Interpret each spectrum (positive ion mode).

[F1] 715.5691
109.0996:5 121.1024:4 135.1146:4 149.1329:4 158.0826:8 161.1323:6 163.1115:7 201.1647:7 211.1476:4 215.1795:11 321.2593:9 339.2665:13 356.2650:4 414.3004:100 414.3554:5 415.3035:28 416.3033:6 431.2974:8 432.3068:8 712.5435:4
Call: Ion C44H76NO6+, likely [M+H]+ of C44H75NO6; structure open. Class: Steroids and steroid derivatives. What was isolated is the M+1 isotope of that ion. RT = 719 s

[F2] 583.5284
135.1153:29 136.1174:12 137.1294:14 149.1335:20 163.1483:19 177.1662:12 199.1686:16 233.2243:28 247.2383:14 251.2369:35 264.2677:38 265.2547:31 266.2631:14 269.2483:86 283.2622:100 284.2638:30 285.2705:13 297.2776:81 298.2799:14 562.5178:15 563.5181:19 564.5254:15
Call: Tentative composition C36H71O5+. RT = 695 s

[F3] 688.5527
133.1030:4 158.0820:7[C7H12NO3+] 175.1465:5 185.1326:5[C14H17+] 187.1472:6[C14H19+] 203.1454:4 203.1810:5 211.1482:6[C16H19+] 213.1635:4[C16H21+] 215.1797:4[C16H23+] 217.1632:5 229.1578:5[C16H21O+] 243.1762:5 295.2484:4 297.2563:5[C22H33+] 321.2612:6 339.2696:14[C24H35O+] 340.2717:5 414.2998:100[C26H40NO3+] 415.3035:22 416.3046:11 670.5474:4
Call: [M+H]+ of C42H73NO6; a weak lead is CCCCCCCCCCCCCCCC(=O)OC1CCC2(C)C(CCC3C2CC(O)C2(C)C(C(C)CCC(=O)NCC(=O)O)CCC32)C1 or something close to it. Class: Steroids and steroid derivatives. RT = 787 s.
Possible structures for C42H73NO6 [M+H]+ (probability): CCCCCCCCCCCCCCCC(=O)OC1CCC2(C)C(CCC3C2CC(O)C2(C)C(C(C)CCC(=O)NCC(=O)O)CCC32)C1: 25%; CCCCCCCCCCCCCCCC(=O)OC1CC2C(CCC3CC(O)CCC32C)C2CCC(C(C)CCC(=O)NCC(=O)O)C12C (in silico): 7%; CCCCCCCCCCCCCCCC(=O)OC1CC2CC(O)CCC2(C)C2CCC3(C)C(C(C)CCC(=O)NCC(=O)O)CCC3C12 (in silico): 3%; not listed: 65%

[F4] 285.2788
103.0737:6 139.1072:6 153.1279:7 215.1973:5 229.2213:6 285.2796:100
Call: Ion C18H37O2+, likely [M+H]+ of C18H36O2; structure open. RT = 700 s

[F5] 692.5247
101.0712:6 147.1159:14[C11H15+] 161.1343:14 171.1125:8 175.1492:6 185.1303:10 201.1670:9 253.1973:5 303.2322:8[C20H31O2+] 321.2559:10[C24H33+] 337.2553:7 339.2666:14[C24H35O+] 355.2779:10 357.2787:18[C24H37O2+] 412.2839:25[C26H38NO3+] 413.2851:12 414.3012:100[C26H40NO3+] 415.3033:29 416.3015:6 689.4387:6
Call: Tentative composition C44H70NO5+. This ion alone may not settle the call. RT = 723 s

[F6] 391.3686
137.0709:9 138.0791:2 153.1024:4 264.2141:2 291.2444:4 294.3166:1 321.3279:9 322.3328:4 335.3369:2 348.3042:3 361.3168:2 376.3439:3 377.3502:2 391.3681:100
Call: Ranked ion formulas (unconfirmed): C25H47N2O+, score 0.85. The first would be C25H46N2O as [M+H]+. If C25H47N2O+: peaks explained: 377.3502 C24H45N2O+, 321.3279 C21H41N2+, 294.3166 C20H40N+, 291.2444 C18H31N2O+, 153.1024 C8H13N2O+, 137.0709 C7H9N2O+. RT = 724 s

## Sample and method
Sample origin: Homo sapiens
MS platform: maXis
Study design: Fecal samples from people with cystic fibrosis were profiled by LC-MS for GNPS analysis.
Clinical group: cystic fibrosis
Material: feces
Dataset: CF Fecal study
MassIVE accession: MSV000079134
